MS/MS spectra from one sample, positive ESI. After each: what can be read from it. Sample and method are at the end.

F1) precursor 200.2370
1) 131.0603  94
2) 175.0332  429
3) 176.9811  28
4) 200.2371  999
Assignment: The ion is C13H30N+. tR 2.1 min.

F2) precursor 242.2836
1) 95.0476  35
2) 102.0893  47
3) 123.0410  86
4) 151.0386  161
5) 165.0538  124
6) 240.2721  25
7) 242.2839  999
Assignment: Best ion formula, uncertain: C16H36N+. tR 2.2 min.

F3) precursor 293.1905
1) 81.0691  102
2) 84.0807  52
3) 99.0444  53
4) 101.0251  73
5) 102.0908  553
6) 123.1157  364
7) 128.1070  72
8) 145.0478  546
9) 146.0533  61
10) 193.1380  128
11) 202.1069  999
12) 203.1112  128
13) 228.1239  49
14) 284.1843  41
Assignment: Small ions: 123.1157 C9H15+, 102.0908 C5H12NO+, 81.0691 C6H9+. Formula: undetermined. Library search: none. tR 3.2 min.

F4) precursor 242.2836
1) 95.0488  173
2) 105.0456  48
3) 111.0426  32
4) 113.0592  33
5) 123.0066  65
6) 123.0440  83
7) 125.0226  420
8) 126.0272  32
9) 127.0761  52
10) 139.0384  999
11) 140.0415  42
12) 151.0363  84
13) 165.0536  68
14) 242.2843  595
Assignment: Formula: undetermined. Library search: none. tR 3.7 min.

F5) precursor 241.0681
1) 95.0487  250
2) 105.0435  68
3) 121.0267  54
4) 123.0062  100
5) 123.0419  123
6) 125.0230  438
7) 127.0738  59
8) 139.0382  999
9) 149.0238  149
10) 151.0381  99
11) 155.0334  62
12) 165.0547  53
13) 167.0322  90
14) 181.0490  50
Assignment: Small ions: 105.0435 C6H5N2+, 95.0487 C6H7O+. Tentative formulas, best first: C9H14NaO6+, score 0.13. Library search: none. tR 3.7 min.

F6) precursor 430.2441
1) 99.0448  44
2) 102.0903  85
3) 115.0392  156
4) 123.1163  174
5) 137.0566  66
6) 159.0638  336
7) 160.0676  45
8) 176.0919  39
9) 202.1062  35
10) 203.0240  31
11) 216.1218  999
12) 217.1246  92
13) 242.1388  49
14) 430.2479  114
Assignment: Fragment formulas: 216.1218 C10H18NO4+, 159.0638 C7H11O4+, 123.1163 C9H15+. [M+H]+ of C21H35NO8, probably COC(=O)CCC(=O)OCCN1C(C)(C)CC(OC(=O)CCC(=O)OC)CC1(C)C. tR 3.9 min.
Ranked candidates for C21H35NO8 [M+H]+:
  COC(=O)CCC(=O)OCCN1C(C)(C)CC(OC(=O)CCC(=O)OC)CC1(C)C: 0.78
  none of these: 0.22

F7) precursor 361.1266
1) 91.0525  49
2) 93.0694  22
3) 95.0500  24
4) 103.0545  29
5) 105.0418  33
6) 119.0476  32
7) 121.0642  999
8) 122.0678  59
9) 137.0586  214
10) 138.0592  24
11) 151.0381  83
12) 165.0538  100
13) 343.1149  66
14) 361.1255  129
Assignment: Fragments: 137.0586 C8H9O2+, 121.0642 C8H9O+. Best ion formula, uncertain: C19H21O7+. tR 4.3 min.
Ranked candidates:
  CC=C1C(=O)OC=C(C(=O)OC)C1CC(=O)OCCc1ccc(O)cc1 as [M+H]+ (in silico): 0.09
  COC(=O)C1=COC2COC(O)C2C1CC(=O)OCCc1ccc(O)cc1 as [M+H-H2O]+: 0.07
  none of these: 0.84

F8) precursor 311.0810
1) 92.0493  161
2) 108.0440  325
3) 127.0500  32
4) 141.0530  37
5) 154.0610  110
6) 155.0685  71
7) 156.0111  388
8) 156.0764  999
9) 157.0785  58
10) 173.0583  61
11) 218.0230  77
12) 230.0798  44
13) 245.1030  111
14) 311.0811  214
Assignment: Assigned ions: 245.1030 C12H13N4O2+, 156.0764 C6H10N3O2+, 156.0111 C6H6NO2S+, 154.0610 C6H8N3O2+, 108.0440 C6H6NO+, 92.0493 C6H6N+. [M+H]+ of C12H14N4O4S, probably Sulfadimethoxine, COc1cc(NS(=O)(=O)c2ccc(N)cc2)nc(OC)n1. tR 4.3 min.
Ranked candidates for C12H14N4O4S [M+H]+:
  Sulfadimethoxine, COc1cc(NS(=O)(=O)c2ccc(N)cc2)nc(OC)n1: 0.79
  sulphamoprine, COc1cc(OC)nc(NS(=O)(=O)c2ccc(N)cc2)n1: 0.09
  Sulfadoxine, COc1ncnc(NS(=O)(=O)c2ccc(N)cc2)c1OC: 0.05
  none of these: 0.07

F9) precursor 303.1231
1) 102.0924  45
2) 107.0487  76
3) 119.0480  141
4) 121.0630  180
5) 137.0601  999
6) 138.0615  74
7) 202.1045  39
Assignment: The ion is C17H19O5+. This scan alone may not settle the call. tR 4.4 min.

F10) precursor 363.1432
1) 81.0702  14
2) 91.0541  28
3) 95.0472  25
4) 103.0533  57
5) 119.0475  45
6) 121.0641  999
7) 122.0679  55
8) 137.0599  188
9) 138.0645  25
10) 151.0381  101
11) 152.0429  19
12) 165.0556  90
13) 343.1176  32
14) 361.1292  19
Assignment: Fragments: 151.0381 C8H7O3+, 137.0599 C8H9O2+, 121.0641 C8H9O+, 103.0533 C8H7+. Tentatively COC(=O)C1=COC(C)C(C=O)C1CC(=O)OCCc1ccc(O)cc1 or a related isomer (C19H22O7, [M+H]+). tR 4.4 min.
Ranked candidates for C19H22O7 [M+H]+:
  Ligstroside-aglycone, CC=C1C(O)OC=C(C(=O)OC)C1CC(=O)OCCc1ccc(O)cc1: 0.30
  COC(=O)C1=COC(C)C(C=O)C1CC(=O)OCCc1ccc(O)cc1: 0.09
  COC(=O)CC1C(C(=O)OCCc2ccc(O)cc2)=COC(C)C1C=O: 0.04
  none of these: 0.57

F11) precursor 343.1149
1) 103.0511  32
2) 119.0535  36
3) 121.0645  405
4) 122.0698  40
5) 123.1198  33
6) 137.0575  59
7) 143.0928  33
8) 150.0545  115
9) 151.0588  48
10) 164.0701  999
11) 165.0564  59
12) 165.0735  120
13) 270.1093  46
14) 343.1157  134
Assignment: Small ions: 121.0645 C8H9O+. Formula: undetermined. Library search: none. tR 4.5 min.

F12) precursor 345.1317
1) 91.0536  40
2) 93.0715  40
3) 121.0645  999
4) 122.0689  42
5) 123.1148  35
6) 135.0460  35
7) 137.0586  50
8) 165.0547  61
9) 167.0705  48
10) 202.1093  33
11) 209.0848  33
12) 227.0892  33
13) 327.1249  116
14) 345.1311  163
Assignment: Best ion formula, uncertain: C19H21O6+. This ion alone may not settle the call. tR 4.7 min.

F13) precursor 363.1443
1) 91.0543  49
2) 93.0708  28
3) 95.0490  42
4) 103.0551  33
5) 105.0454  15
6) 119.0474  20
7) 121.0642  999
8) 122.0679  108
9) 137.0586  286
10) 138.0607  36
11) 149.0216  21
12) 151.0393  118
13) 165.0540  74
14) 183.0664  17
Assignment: Fragments: 165.0540 C9H9O3+, 151.0393 C8H7O3+, 137.0586 C8H9O2+, 121.0642 C8H9O+. Tentatively COC(=O)C1=COC(C)C(C=O)C1CC(=O)OCCc1ccc(O)cc1 or a related isomer (C19H22O7, [M+H]+). tR 4.7 min.
Ranked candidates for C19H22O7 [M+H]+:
  Ligstroside-aglycone, CC=C1C(O)OC=C(C(=O)OC)C1CC(=O)OCCc1ccc(O)cc1: 0.30
  COC(=O)C1=COC(C)C(C=O)C1CC(=O)OCCc1ccc(O)cc1: 0.09
  COC(=O)CC1C(C(=O)OCCc2ccc(O)cc2)=COC(C)C1C=O: 0.04
  none of these: 0.57

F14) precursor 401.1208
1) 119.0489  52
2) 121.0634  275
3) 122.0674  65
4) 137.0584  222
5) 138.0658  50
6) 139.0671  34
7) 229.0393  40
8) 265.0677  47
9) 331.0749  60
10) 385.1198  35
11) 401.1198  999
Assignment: Likely formula C19H22O8 ([M+Na]+, ion C19H22NaO8+). This scan alone may not settle the call. tR 5.0 min.
Ranked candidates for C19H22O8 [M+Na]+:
  Oleuropein aglycone, CC=C1C(O)OC=C(C(=O)OC)C1CC(=O)OCCc1ccc(O)c(O)c1: 0.24
  COC(=O)C1=COC(O)C2C(OCCc3ccc(O)cc3)COC(=O)CC12: 0.04
  2-(3,4-Dihydroxyphenylethyl)-6-epi-elenaiate, COC(=O)C1=COC(C)C(C=O)C1CC(=O)OCCc1ccc(O)c(O)c1: 0.04
  COC(=O)C1=COC2COC(O)C2C1CC(=O)OCCc1ccc(O)cc1: 0.03
  none of these: 0.65

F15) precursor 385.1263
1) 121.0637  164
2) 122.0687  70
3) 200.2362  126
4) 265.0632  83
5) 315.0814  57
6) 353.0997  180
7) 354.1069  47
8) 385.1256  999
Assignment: Losses from the precursor: CH4O to 353.0997. Fragments: 353.0997 C18H18NaO6+, 315.0814 C15H16NaO6+, 121.0637 C8H9O+. Best ion formula, uncertain: C19H22NaO7+. tR 5.1 min.

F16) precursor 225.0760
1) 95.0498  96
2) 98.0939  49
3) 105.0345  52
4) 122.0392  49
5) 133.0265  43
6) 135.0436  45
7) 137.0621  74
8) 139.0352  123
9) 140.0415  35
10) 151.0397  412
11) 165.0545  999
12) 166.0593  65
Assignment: Losses from the precursor: C2H4O2 to 165.0545. Best ion formula, uncertain: C11H13O5+. This spectrum alone may not be enough to confirm it. tR 5.4 min.
Ranked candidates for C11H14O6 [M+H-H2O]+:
  Elenolic acid, COC(=O)C1=COC(C)C(C=O)C1CC(=O)O: 0.11
  none of these: 0.89

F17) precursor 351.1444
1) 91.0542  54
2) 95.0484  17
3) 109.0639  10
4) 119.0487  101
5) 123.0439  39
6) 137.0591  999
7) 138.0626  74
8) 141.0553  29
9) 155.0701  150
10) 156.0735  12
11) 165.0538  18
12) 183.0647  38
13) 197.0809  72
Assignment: Peaks explained: 197.0809 C10H13O4+, 155.0701 C8H11O3+, 137.0591 C8H9O2+, 119.0487 C8H7O+. Likely formula C18H22O7 ([M+H]+, ion C18H23O7+). Likely class: Phenols. tR 5.4 min.

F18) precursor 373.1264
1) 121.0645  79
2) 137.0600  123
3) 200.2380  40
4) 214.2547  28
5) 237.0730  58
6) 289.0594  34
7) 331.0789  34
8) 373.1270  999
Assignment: Losses from the precursor: C3H6 to 331.0789. Small ions: 121.0645 C8H9O+. Formula: undetermined. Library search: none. tR 5.4 min.

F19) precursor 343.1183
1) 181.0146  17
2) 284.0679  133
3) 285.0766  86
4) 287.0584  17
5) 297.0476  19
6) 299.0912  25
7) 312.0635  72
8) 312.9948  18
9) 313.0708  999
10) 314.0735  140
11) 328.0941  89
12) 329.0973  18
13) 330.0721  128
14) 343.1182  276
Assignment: Tentative formulas, best first: C20H15N4O2+, score 0.10. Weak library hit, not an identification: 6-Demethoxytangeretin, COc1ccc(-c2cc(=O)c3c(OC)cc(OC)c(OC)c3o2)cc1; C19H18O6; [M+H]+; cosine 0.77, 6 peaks. tR 5.5 min.

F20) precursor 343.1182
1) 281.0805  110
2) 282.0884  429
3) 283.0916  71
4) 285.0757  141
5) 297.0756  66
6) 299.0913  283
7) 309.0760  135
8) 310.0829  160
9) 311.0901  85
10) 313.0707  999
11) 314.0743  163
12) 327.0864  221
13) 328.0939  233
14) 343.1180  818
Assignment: Assigned ions: 327.0864 C18H15O6+, 313.0707 C17H13O6+, 309.0760 C18H13O5+, 299.0913 C17H15O5+, 285.0757 C16H13O5+, 281.0805 C17H13O4+. [M+H]+ of C19H18O6; probably 6-Demethoxytangeretin, COc1ccc(-c2cc(=O)c3c(OC)cc(OC)c(OC)c3o2)cc1 or a near isomer. tR 5.8 min.
Ranked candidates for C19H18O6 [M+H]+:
  6-Demethoxytangeretin, COc1ccc(-c2cc(=O)c3c(OC)cc(OC)c(OC)c3o2)cc1: 0.24
  Scutellarein tetramethyl ether, COc1ccc(-c2cc(=O)c3c(OC)c(OC)c(OC)cc3o2)cc1: 0.08
  none of these: 0.68

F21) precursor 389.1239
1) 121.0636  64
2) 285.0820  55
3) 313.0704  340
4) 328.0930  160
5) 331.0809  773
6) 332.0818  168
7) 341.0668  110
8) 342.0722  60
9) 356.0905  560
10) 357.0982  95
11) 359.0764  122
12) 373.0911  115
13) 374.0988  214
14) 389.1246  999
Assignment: Tentative formulas, best first: C21H17N4O4+, score 0.16. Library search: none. tR 5.8 min.

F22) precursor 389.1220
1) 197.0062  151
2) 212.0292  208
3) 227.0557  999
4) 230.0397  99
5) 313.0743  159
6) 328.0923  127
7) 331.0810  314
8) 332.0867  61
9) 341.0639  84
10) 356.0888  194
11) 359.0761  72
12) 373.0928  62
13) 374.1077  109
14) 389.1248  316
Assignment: Best ion formula, uncertain: C20H21O8+. This scan alone may not settle the call. tR 6.0 min.

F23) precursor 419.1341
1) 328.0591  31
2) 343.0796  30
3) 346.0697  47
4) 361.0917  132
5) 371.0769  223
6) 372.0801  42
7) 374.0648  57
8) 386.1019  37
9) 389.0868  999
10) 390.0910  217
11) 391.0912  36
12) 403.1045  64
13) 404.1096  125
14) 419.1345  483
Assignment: Formula: undetermined. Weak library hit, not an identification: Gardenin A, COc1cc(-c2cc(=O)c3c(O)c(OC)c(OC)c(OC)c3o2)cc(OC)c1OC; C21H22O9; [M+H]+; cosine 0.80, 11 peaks. tR 6.5 min.

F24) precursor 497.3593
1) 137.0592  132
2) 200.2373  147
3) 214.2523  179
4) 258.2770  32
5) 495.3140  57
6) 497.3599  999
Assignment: Tentative formulas, best first: C27H49N2O6+, score 0.27. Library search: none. tR 6.7 min.

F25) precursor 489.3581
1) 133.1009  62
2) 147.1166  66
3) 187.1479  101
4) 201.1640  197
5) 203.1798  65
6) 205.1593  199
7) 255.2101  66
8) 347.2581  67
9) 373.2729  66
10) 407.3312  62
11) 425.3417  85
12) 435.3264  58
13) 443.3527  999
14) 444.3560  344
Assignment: Peaks explained: 373.2729 C24H37O3+, 347.2581 C22H35O3+, 255.2101 C19H27+, 187.1479 C14H19+, 147.1166 C11H15+, 133.1009 C10H13+. The ion is C30H49O5+. tR 7.0 min.

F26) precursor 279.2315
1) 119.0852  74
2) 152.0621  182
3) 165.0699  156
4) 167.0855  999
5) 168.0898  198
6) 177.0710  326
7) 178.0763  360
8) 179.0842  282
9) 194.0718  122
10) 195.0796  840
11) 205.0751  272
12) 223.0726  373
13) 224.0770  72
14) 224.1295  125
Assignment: The ion is C18H31O2+. This scan alone may not settle the call. Some main peaks are unassigned, so the spectrum may be mixed. tR 7.0 min.

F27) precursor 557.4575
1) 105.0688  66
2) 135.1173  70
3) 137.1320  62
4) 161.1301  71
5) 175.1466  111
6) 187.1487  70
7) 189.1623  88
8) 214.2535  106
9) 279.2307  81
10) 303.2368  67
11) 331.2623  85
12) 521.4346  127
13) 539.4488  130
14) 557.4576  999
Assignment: The ion at 279.2307 would be the monomer if this is a proton-bound dimer. Losses from the precursor: 2 H2O to 521.4346. Small ions: 137.1320 C10H17+, 105.0688 C8H9+. Formula: undetermined. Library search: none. tR 7.1 min.

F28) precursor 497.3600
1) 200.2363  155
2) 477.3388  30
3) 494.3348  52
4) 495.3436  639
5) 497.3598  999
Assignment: Best ion formula, uncertain: C30H50NaO4+. tR 7.5 min.

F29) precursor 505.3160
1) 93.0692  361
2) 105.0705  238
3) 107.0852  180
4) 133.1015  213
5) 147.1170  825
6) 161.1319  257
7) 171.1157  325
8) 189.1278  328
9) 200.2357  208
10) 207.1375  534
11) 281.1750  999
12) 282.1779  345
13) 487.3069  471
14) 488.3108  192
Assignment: Assigned ions: 207.1375 C13H19O2+, 171.1157 C13H15+, 147.1170 C11H15+, 93.0692 C7H9+. The ion is C29H45O7+. tR 7.5 min.

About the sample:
Source given for the study: food metagenome
Acquired on: maXis
Extract: ethanol
Method: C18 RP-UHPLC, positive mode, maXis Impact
Dataset: GFOP - Food - Plate8 normalLQ
Keywords: Global FoodOmics, GFOP, food, beverage, liquid, metabolome
